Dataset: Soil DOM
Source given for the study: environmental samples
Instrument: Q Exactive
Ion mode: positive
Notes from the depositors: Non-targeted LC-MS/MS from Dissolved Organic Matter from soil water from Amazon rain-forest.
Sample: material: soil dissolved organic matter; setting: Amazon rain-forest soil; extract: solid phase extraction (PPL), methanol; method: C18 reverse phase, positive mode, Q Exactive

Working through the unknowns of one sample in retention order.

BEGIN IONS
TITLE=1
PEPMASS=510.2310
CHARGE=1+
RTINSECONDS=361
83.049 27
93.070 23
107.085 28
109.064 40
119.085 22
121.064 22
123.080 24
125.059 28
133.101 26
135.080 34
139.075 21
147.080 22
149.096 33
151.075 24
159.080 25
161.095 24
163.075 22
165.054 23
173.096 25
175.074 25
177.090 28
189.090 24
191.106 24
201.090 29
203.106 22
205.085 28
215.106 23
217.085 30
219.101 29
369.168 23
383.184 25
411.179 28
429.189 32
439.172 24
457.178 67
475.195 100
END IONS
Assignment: Tentative composition C25H36NO10+.
Peak assignments: 475.195 C25H31O9+; 439.172 C25H27O7+; 429.189 C24H29O7+; 411.179 C24H27O6+; 383.184 C23H27O5+; 369.168 C22H25O5+; 219.101 C13H15O3+; 217.085 C13H13O3+; 215.106 C14H15O2+; 205.085 C12H13O3+; 203.106 C13H15O2+; 201.090 C13H13O2+; 191.106 C12H15O2+; 189.090 C12H13O2+; 177.090 C11H13O2+; 175.074 C11H11O2+; 173.096 C12H13O+; 165.054 C9H9O3+; 163.075 C10H11O2+; 161.095 C11H13O+; 159.080 C11H11O+; 151.075 C9H11O2+; 149.096 C10H13O+; 147.080 C10H11O+; 139.075 C8H11O2+; 135.080 C9H11O+; 133.101 C10H13+; 125.059 C7H9O2+; 123.080 C8H11O+; 121.064 C8H9O+; 119.085 C9H11+; 109.064 C7H9O+; 107.085 C8H11+; 93.070 C7H9+; 83.049 C5H7O+

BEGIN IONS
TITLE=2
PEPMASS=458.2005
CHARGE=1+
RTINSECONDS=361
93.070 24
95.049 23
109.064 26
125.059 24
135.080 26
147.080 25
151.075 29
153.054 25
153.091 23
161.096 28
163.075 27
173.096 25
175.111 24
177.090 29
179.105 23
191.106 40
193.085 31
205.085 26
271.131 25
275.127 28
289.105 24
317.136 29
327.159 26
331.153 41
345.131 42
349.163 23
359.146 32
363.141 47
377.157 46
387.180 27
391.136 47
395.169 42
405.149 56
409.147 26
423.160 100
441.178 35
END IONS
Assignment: Tentative composition C21H32NO10+.
Chance of each structure for C21H28O10 [M+NH4]+: Picrodendrin A, COC(CO)=C1CC2(OC1=O)C1OC1C1(O)C3C(=O)OC(C(OC)C21C)C3(O)C(C)C (0.10); something else (0.90)
Peak assignments: 409.147 C20H25O9+; 395.169 C20H27O8+; 391.136 C20H23O8+; 377.157 C20H25O7+; 363.141 C19H23O7+; 359.146 C20H23O6+; 349.163 C19H25O6+; 345.131 C19H21O6+; 331.153 C19H23O5+; 327.159 C20H23O4+; 317.136 C18H21O5+; 275.127 C16H19O4+; 205.085 C12H13O3+; 193.085 C11H13O3+; 191.106 C12H15O2+; 179.105 C11H15O2+; 177.090 C11H13O2+; 175.111 C12H15O+; 173.096 C12H13O+; 163.075 C10H11O2+; 161.096 C11H13O+; 153.091 C9H13O2+; 153.054 C8H9O3+; 151.075 C9H11O2+; 147.080 C10H11O+; 135.080 C9H11O+; 125.059 C7H9O2+; 109.064 C7H9O+; 95.049 C6H7O+; 93.070 C7H9+

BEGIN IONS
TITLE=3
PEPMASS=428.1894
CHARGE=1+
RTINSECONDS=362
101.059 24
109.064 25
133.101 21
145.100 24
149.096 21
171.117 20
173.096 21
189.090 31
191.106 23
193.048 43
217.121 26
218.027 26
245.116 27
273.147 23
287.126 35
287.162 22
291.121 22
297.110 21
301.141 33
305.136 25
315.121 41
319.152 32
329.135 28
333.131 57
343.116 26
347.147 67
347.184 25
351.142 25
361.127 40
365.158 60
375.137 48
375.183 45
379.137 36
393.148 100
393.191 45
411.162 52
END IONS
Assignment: C20H30NO9+; most likely C20H26O9 as [M+NH4]+. No structure assigned.
Peak assignments: 411.162 C20H27O9+; 379.137 C19H23O8+; 365.158 C19H25O7+; 361.127 C19H21O7+; 351.142 C18H23O7+; 347.147 C19H23O6+; 343.116 C19H19O6+; 333.131 C18H21O6+; 329.135 C19H21O5+; 319.152 C18H23O5+; 315.121 C18H19O5+; 305.136 C17H21O5+; 301.141 C18H21O4+; 297.110 C18H17O4+; 291.121 C16H19O5+; 287.162 C18H23O3+; 287.126 C17H19O4+; 273.147 C17H21O3+; 245.116 C15H17O3+; 217.121 C14H17O2+; 193.048 C10H9O4+; 191.106 C12H15O2+; 189.090 C12H13O2+; 173.096 C12H13O+; 171.117 C13H15+; 149.096 C10H13O+; 145.100 C11H13+; 133.101 C10H13+; 109.064 C7H9O+; 101.059 C5H9O2+
